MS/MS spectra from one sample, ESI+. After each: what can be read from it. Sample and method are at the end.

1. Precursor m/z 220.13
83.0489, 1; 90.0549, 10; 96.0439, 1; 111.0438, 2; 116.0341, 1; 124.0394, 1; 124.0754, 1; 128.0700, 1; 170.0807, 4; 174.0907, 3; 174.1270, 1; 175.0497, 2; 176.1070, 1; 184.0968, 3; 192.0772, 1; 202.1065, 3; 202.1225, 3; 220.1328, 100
Small ions: 124.0754 C7H10NO+, 116.0341 C4H6NO3+, 111.0438 C6H7O2+, 96.0439 C5H6NO+, 90.0549 C3H8NO2+, 83.0489 C5H7O+. No confident formula. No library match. Retention 1.9 min.

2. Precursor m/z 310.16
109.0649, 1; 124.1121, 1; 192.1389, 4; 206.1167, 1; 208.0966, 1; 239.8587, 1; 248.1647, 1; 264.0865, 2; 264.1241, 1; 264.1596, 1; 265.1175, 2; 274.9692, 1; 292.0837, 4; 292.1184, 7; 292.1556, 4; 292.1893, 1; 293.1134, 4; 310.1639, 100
Small ions: 124.1121 C8H14N+, 109.0649 C7H9O+. No confident formula. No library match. Retention 2.0 min.

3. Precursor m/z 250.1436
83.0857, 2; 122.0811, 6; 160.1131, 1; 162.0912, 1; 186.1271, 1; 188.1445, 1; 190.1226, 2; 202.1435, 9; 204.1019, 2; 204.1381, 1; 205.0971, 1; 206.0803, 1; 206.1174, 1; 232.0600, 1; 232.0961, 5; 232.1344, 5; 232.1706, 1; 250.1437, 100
Small ions: 83.0857 C6H11+. No confident formula. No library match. Retention 2.1 min.

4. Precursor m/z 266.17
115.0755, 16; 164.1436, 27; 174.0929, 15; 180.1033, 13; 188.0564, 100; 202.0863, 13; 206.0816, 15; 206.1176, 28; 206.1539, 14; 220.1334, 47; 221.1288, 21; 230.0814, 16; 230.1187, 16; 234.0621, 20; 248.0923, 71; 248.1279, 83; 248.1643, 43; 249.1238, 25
Small ions: 164.1436 C11H18N+, 115.0755 C6H11O2+. No confident formula. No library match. Retention 2.0 min.

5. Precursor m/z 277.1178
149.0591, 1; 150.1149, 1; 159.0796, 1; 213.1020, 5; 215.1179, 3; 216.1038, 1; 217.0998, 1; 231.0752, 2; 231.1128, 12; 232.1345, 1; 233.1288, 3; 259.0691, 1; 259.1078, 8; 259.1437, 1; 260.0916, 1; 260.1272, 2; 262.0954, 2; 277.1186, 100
No confident formula. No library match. Retention 2.0 min.

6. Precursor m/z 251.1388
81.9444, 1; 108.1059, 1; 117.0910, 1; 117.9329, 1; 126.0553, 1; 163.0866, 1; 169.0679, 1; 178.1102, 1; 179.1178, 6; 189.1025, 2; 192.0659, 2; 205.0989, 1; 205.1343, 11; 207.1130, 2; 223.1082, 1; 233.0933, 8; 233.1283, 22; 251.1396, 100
Small ions: 126.0553 C6H8NO2+, 117.0910 C6H13O2+. No confident formula. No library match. Retention 1.9 min.

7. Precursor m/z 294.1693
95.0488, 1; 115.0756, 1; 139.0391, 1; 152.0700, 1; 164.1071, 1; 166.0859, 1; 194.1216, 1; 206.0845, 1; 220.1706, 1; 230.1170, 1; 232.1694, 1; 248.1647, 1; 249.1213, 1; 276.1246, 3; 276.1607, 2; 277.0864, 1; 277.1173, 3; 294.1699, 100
Small ions: 164.1071 C10H14NO+, 139.0391 C7H7O3+, 115.0756 C6H11O2+, 95.0488 C6H7O+. No confident formula. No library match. Retention 2.1 min.

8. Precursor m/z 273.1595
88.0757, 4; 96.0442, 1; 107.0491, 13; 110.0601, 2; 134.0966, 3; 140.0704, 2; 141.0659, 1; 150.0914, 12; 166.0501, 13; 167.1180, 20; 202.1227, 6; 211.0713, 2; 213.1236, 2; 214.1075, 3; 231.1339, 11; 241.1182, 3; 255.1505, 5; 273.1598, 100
Small ions: 167.1180 C9H15N2O+, 150.0914 C9H12NO+, 141.0659 C6H9N2O2+, 140.0704 C7H10NO2+, 134.0966 C9H12N+, 110.0601 C6H8NO+, 107.0491 C7H7O+, 96.0442 C5H6NO+, 88.0757 C4H10NO+. No confident formula. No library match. Retention 2.1 min.

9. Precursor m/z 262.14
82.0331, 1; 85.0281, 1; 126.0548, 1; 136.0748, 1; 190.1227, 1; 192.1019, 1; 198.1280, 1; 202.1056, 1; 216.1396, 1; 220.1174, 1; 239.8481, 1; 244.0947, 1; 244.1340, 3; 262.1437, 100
Small ions: 126.0548 C6H8NO2+, 85.0281 C4H5O2+. No confident formula. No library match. Retention 2.0 min.

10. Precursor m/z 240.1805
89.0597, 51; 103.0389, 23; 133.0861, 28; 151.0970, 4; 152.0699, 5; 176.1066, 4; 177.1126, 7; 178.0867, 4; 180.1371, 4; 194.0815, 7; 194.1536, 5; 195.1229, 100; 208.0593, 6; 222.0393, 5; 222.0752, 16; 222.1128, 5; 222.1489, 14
No confident formula. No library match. Retention 1.9 min.

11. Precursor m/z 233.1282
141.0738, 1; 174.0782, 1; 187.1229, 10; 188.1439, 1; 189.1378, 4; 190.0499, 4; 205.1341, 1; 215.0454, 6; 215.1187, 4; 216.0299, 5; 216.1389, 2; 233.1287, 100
No confident formula. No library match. Retention 2.1 min.

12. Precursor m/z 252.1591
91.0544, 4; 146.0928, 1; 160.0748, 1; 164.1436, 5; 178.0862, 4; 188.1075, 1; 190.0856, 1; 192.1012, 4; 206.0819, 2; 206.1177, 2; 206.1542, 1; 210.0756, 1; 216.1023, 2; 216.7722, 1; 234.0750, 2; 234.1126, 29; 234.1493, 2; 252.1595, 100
Small ions: 164.1436 C11H18N+, 91.0544 C7H7+. No confident formula. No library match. Retention 2.2 min.

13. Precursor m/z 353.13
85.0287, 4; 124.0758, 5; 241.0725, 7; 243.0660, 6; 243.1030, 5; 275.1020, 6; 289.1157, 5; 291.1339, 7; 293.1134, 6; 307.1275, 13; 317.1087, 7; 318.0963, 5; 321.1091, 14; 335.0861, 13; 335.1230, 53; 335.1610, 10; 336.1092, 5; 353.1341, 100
Likely calcium adduct ion: CaC11H27N3O5S+. Estimated probability 0.53. Retention 2.1 min.

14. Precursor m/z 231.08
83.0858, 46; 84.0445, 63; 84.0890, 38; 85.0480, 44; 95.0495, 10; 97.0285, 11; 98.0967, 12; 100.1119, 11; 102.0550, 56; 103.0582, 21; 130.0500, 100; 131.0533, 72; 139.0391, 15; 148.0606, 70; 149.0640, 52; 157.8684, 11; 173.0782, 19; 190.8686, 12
Small ions: 139.0391 C7H7O3+, 130.0500 C5H8NO3+, 102.0550 C4H8NO2+, 100.1119 C6H14N+, 98.0967 C6H12N+, 97.0285 C5H5O2+, 95.0495 C6H7O+, 84.0445 C4H6NO+, 83.0858 C6H11+. No confident formula. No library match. Retention 1.9 min.

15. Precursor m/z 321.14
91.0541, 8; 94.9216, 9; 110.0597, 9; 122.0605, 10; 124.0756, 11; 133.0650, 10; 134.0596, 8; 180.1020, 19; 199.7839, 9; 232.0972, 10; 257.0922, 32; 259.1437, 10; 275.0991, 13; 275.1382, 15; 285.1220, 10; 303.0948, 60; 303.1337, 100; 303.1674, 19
Small ions: 134.0596 C8H8NO+, 124.0756 C7H10NO+, 122.0605 C7H8NO+, 110.0597 C6H8NO+, 91.0541 C7H7+. No confident formula. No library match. Retention 2.0 min.

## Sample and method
Source given for the study: environmental samples
Acquired on: Q Exactive
Preparation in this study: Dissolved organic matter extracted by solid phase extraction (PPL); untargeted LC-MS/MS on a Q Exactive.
Sample metadata: setting: coral reef incubation experiment; material: coral reef dissolved organic matter (PPL extract); extract: solid phase extraction PPL
Data set: Coral reef DOM - REACTOME Hawaii 2017
Repository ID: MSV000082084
